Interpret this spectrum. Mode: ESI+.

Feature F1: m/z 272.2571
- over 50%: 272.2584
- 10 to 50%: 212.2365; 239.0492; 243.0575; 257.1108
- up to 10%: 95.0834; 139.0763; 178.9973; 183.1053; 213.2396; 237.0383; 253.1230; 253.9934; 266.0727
Unknown. Elutes at 6.8 min.

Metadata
Source given for the study: Sediment community
Instrument: maXis
Extract: ethyl acetate
Material: sediment extract
Method: maXis
Data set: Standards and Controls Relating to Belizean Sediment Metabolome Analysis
Tags: Sediment metabolome
